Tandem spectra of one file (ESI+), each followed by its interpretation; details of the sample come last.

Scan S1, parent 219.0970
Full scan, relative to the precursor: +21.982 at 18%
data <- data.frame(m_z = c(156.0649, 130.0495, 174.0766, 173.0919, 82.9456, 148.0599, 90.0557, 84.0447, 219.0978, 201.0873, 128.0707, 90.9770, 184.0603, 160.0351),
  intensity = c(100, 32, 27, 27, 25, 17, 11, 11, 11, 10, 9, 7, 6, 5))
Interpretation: The ion is C8H15N2O5+. A better scan would help confirm this. tR 1.4 min. Collision energy 30.

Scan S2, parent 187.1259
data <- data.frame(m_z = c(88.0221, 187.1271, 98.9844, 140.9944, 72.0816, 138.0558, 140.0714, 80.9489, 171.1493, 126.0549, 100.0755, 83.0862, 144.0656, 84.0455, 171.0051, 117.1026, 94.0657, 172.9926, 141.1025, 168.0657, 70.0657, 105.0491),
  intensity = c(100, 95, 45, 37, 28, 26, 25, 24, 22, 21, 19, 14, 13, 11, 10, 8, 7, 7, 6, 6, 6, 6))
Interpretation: Best ion formula, uncertain: C9H19N2S+. This spectrum alone may not be enough to confirm it. tR 1.4 min. Collision energy 30.

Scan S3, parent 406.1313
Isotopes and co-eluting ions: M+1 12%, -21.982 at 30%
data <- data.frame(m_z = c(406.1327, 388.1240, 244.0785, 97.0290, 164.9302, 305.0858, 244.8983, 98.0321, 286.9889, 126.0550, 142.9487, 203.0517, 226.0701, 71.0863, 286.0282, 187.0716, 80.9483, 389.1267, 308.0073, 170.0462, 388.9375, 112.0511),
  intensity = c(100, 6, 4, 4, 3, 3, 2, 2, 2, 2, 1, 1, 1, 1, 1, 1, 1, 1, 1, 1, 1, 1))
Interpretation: [M+Na]+ of C14H25NO11; probably Gal.beta.1-4GlcNAc, CC(=O)NC1C(O)OC(CO)C(OC2OC(CO)C(O)C(O)C2O)C1O or a near isomer. tR 1.4 min. Collision energy 30.

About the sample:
Sample origin: Homo sapiens
MS platform: Agilent 6545 QTOF
Preparation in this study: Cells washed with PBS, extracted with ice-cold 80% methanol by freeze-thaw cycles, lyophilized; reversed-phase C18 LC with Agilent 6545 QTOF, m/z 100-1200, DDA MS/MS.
Material: breast cancer cells
Extract: 80% methanol
Strain: MDA-MB-231
Genotype: control (empty vector)
This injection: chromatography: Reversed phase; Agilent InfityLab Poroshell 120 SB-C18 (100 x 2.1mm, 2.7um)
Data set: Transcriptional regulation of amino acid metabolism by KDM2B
